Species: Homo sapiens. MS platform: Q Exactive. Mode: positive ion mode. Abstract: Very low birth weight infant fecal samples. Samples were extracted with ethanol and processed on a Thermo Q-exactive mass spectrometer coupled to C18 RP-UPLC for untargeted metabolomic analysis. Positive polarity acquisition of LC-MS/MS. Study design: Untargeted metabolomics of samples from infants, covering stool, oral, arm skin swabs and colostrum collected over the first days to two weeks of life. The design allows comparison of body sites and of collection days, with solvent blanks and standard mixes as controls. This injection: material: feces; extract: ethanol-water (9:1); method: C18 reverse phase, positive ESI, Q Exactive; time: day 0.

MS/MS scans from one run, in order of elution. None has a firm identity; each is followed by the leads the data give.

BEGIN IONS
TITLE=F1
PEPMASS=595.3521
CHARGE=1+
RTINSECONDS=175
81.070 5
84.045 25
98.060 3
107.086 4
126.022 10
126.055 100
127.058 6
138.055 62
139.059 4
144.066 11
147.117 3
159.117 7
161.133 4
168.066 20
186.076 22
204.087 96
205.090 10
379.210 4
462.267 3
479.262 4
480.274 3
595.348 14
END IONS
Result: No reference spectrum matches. No confident formula. By mass alone: 159.117 C12H15+, 144.066 C6H10NO3+, 84.045 C4H6NO+, 81.070 C6H9+.

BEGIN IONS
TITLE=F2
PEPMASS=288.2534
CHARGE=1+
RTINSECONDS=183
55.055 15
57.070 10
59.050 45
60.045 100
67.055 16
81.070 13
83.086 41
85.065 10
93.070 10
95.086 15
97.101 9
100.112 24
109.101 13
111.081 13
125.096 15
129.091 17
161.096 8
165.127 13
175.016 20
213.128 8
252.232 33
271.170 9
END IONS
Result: Ion formula probably C16H34NO3+. Confidence 0.83.

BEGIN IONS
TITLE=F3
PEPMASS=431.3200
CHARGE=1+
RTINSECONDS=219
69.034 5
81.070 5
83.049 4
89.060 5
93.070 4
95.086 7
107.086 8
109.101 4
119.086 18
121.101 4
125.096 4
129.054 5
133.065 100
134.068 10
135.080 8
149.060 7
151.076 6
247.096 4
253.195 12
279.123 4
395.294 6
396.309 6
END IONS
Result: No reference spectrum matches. No confident formula. By mass alone: 119.086 C9H11+, 107.086 C8H11+, 95.086 C7H11+.

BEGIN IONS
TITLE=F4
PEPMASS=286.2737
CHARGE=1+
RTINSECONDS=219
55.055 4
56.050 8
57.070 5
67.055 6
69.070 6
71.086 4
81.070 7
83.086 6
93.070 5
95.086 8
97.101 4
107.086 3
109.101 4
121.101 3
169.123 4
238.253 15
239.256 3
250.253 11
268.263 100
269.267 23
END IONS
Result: Ion C17H36NO2+, likely [M+H]+ of C17H35NO2; structure open. Confidence 0.96.

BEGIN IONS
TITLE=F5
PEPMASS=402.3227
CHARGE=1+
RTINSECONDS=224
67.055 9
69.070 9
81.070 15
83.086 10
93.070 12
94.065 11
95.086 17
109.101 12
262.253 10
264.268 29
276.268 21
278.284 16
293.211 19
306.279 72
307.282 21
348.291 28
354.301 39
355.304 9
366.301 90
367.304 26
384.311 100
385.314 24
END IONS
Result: Main product ions: 384.311 C22H42NO4+, 366.301 C22H40NO3+, 306.279 C20H36NO+. Ion formula probably C22H44NO5+. Confidence 0.83.

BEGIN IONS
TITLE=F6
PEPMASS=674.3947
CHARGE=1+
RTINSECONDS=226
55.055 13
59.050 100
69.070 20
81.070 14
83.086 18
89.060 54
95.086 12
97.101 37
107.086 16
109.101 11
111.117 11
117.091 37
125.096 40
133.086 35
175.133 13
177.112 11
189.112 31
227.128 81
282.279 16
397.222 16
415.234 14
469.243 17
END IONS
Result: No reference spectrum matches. No confident formula. By mass alone: 97.101 C7H13+, 89.060 C4H9O2+, 83.086 C6H11+, 69.070 C5H9+, 59.050 C3H7O+.

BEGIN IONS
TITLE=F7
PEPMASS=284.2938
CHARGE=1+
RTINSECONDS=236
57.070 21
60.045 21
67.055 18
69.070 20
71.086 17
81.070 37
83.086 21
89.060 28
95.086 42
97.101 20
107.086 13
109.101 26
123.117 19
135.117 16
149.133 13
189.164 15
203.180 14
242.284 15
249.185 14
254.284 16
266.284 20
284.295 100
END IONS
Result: Peaks explained: 95.086 C7H11+, 81.070 C6H9+. Ion C18H38NO+, likely [M+H]+ of C18H37NO; structure open. Confidence 0.84.
Chance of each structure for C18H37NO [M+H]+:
2-(hexadecylamino)acetaldehyde, CCCCCCCCCCCCCCCCNCC=O, p=0.21
not listed, p=0.79

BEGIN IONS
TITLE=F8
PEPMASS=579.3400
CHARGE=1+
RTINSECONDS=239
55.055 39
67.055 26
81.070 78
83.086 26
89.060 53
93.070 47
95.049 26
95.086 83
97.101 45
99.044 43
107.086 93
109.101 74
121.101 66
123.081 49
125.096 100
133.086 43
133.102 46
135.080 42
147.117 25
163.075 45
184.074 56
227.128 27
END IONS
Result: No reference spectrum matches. Candidate ion formulas, none certain: C28H51O12+ 0.21. By mass alone: 121.101 C9H13+, 109.101 C8H13+, 107.086 C8H11+, 95.086 C7H11+, 81.070 C6H9+.

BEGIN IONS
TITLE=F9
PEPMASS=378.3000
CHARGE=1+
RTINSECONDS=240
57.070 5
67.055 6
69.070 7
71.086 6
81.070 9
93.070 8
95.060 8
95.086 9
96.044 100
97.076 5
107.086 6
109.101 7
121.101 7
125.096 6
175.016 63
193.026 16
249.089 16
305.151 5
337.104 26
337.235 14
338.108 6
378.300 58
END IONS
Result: Ion formula probably C23H40NO3+.

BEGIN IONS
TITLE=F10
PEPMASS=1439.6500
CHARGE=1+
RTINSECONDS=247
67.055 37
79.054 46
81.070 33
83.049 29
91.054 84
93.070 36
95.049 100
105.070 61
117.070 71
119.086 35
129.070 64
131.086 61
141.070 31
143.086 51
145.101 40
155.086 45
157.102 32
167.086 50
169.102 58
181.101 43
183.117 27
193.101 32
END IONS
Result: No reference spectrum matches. No confident formula. By mass alone: 131.086 C10H11+, 129.070 C10H9+, 117.070 C9H9+, 105.070 C8H9+, 91.054 C7H7+.

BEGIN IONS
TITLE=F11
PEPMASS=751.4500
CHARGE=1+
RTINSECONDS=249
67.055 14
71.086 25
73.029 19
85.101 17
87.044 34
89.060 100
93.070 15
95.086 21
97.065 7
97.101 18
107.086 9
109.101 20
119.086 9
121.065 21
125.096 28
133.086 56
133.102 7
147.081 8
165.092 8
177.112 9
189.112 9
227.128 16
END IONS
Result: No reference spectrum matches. Candidate ion formulas, none certain: C41H68O10P+ 0.09. By mass alone: 109.101 C8H13+, 95.086 C7H11+, 89.060 C4H9O2+, 87.044 C4H7O2+, 71.086 C5H11+.

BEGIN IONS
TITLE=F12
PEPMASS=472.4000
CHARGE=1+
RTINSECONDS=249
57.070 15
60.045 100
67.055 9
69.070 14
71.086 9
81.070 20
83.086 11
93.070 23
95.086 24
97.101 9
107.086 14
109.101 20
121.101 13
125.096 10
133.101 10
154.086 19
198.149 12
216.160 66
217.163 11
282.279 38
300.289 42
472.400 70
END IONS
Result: Tentatively the lipid Cer 27:1;O4 (C27H53NO5, [M+H]+). Confidence 0.66.

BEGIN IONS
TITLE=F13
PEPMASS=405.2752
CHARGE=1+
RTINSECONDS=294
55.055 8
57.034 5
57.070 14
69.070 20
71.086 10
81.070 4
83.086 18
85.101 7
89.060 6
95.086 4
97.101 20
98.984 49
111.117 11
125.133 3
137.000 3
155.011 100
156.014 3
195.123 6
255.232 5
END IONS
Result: Ion formula probably C21H42O5P+. Confidence 0.68.
Chance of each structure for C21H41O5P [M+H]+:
1-o-(9z-octadecenyl)-glycero-2,3-cyclic-phosphate, CCCCCCCCC=CCCCCCCCCOCC1COP(=O)(O)O1, p=0.19
not listed, p=0.81

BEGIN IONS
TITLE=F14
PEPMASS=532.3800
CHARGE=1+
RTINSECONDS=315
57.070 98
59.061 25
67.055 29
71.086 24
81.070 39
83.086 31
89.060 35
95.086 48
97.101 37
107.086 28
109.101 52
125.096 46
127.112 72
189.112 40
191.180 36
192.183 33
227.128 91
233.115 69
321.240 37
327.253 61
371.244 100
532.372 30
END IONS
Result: Assigned ions: 371.244 C20H35O6+, 57.070 C4H9+. Ion formula probably C28H54NO8+.

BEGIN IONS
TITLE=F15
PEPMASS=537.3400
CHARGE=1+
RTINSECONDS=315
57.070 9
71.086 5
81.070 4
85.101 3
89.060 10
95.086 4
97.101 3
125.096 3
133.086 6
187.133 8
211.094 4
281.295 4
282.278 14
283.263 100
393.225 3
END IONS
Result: Ion formula probably C28H50NaO8+.

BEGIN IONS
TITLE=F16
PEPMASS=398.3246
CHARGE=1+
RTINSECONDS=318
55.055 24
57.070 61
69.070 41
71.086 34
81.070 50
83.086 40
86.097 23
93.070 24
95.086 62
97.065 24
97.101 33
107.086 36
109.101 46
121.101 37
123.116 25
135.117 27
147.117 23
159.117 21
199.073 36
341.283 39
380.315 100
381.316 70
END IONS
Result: Fragment formulas: 380.315 C23H42NO3+, 95.086 C7H11+, 81.070 C6H9+, 57.070 C4H9+. Ion formula probably C23H44NO4+. Confidence 0.50.

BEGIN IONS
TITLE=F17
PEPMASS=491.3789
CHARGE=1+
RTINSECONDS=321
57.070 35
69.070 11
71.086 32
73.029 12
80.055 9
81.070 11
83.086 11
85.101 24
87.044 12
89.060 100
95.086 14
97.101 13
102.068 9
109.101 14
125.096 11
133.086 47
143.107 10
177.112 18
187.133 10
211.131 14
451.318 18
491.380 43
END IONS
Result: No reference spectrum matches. No confident formula. By mass alone: 109.101 C8H13+, 89.060 C4H9O2+, 85.101 C6H13+, 71.086 C5H11+, 57.070 C4H9+.

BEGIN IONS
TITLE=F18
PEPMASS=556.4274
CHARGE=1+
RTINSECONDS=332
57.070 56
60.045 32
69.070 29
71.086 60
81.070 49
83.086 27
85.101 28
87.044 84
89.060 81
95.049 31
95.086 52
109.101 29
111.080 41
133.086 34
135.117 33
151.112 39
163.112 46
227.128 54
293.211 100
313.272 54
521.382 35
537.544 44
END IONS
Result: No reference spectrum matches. No confident formula. By mass alone: 95.086 C7H11+, 89.060 C4H9O2+, 87.044 C4H7O2+, 71.086 C5H11+, 57.070 C4H9+.

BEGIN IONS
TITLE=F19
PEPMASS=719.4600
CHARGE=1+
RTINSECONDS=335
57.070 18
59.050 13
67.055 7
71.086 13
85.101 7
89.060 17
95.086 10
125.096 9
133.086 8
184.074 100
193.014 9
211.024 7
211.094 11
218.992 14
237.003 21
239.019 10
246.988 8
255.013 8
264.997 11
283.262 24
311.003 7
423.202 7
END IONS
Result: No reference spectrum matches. No confident formula. By mass alone: 95.086 C7H11+, 89.060 C4H9O2+, 71.086 C5H11+, 59.050 C3H7O+, 57.070 C4H9+.

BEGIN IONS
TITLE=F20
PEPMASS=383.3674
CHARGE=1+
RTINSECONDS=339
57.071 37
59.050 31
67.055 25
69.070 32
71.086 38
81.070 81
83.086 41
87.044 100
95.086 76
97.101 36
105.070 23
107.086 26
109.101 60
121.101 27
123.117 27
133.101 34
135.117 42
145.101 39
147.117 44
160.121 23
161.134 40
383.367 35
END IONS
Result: The ion is C28H47+. This scan alone may not settle the call. Confidence 0.98.
Chance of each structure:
Campesterol, CC(C)C(C)CCC(C)C1CCC2C3CC=C4CC(O)CCC4(C)C3CCC12C as [M+H-H2O]+, p=0.23
6alpha-hydroxycampestanol, CC(C)C(C)CCC(C)C1CCC2C3CC(O)C4CC(O)CCC4(C)C3CCC12C as [M+H-2H2O]+, p=0.03
not listed, p=0.74

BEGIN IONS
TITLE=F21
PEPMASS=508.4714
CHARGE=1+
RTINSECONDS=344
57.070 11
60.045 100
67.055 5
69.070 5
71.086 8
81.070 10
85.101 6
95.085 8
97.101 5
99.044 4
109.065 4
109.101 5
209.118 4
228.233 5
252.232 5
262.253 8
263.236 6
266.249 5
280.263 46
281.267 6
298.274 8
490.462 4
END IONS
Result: Fragments: 298.274 C18H36NO2+, 280.263 C18H34NO+, 95.085 C7H11+, 81.070 C6H9+, 60.045 C2H6NO+, 57.070 C4H9+. Probably Cer 32:1;O3, C32H63NO4, as [M+H-H2O]+. Confidence 0.76.

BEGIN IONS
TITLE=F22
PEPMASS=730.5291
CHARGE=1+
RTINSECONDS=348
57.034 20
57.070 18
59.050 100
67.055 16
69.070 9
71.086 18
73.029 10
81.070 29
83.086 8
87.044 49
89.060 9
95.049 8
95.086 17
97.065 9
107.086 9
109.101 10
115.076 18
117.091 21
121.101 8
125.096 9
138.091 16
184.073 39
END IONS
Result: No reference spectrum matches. Candidate ion formulas, none certain: C43H72NO8+ 0.15; C40H76NO8S+ 0.09. By mass alone: 87.044 C4H7O2+, 81.070 C6H9+, 71.086 C5H11+, 59.050 C3H7O+, 57.034 C3H5O+.
